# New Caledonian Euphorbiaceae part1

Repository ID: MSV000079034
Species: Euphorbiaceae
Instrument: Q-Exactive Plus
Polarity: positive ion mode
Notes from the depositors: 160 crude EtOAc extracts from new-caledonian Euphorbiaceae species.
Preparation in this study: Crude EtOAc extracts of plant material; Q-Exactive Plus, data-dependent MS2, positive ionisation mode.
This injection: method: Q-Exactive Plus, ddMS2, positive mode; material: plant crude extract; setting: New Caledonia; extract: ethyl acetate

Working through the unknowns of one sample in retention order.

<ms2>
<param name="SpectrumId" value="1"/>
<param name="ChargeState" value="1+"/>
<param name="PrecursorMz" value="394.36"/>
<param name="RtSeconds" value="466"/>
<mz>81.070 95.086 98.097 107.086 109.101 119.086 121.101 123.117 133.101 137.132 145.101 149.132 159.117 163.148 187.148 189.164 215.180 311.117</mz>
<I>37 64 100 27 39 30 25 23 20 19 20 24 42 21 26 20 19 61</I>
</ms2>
Fragments with one fitting formula: 163.148 C12H19+, 159.117 C12H15+, 149.132 C11H17+, 145.101 C11H13+, 137.132 C10H17+, 133.101 C10H13+, 123.117 C9H15+, 119.086 C9H11+, 109.101 C8H13+, 107.086 C8H11+, 98.097 C6H12N+, 95.086 C7H11+, 81.070 C6H9+.

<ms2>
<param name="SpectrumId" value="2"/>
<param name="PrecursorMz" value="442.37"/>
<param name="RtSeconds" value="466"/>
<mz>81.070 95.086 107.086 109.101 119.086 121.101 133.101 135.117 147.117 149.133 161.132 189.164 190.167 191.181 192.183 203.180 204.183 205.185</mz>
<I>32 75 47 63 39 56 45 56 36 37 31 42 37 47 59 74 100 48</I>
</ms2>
Fragments with one fitting formula: 161.132 C12H17+, 149.133 C11H17+, 147.117 C11H15+, 133.101 C10H13+, 119.086 C9H11+, 109.101 C8H13+, 107.086 C8H11+, 95.086 C7H11+, 81.070 C6H9+.

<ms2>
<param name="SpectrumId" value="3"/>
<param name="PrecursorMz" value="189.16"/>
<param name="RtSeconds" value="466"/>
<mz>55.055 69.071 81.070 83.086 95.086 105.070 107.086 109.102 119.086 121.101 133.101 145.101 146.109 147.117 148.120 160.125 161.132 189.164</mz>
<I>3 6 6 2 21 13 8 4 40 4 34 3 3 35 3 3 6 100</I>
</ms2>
Possibly a dimer of the ion at 95.086. Fragments with one fitting formula: 109.102 C8H13+, 95.086 C7H11+, 83.086 C6H11+, 81.070 C6H9+, 69.071 C5H9+.

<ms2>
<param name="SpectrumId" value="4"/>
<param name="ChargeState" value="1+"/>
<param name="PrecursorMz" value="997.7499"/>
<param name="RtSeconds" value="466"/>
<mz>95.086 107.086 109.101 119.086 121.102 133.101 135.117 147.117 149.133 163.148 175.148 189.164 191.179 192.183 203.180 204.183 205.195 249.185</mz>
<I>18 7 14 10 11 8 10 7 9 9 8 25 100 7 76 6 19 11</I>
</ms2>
Fragments with one fitting formula: 163.148 C12H19+, 149.133 C11H17+, 147.117 C11H15+, 133.101 C10H13+, 119.086 C9H11+, 109.101 C8H13+, 107.086 C8H11+, 95.086 C7H11+.

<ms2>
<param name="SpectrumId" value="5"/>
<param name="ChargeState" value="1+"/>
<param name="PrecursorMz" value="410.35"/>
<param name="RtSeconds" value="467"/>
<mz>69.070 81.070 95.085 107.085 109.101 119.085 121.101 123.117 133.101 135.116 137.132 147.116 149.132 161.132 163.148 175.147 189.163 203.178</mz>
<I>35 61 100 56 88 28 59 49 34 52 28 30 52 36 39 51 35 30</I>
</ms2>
The ion is C29H45O+. The selected precursor is its M+1 isotope peak.

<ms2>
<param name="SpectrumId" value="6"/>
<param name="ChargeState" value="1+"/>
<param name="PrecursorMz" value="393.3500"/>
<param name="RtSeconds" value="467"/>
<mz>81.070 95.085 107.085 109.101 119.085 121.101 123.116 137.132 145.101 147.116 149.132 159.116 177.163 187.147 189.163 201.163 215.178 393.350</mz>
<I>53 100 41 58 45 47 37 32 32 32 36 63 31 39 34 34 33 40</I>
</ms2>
Fragments with one fitting formula: 123.116 C9H15+, 119.085 C9H11+, 109.101 C8H13+, 107.085 C8H11+, 95.085 C7H11+, 81.070 C6H9+.

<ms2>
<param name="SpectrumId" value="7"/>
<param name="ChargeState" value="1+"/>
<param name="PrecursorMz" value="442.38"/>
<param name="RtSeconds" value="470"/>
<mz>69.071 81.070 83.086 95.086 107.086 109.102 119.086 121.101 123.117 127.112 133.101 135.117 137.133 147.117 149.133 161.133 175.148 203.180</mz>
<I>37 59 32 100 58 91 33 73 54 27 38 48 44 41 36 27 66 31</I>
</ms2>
Fragments with one fitting formula: 161.133 C12H17+, 149.133 C11H17+, 147.117 C11H15+, 137.133 C10H17+, 133.101 C10H13+, 127.112 C8H15O+, 123.117 C9H15+, 119.086 C9H11+, 109.102 C8H13+, 107.086 C8H11+, 95.086 C7H11+, 83.086 C6H11+, 81.070 C6H9+.

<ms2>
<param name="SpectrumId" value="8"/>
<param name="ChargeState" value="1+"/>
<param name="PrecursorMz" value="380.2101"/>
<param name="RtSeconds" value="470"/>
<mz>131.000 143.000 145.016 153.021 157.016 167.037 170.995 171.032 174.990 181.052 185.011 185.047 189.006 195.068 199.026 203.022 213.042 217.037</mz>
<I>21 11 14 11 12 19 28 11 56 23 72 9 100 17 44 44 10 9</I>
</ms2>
Reads as metal adduct ion.
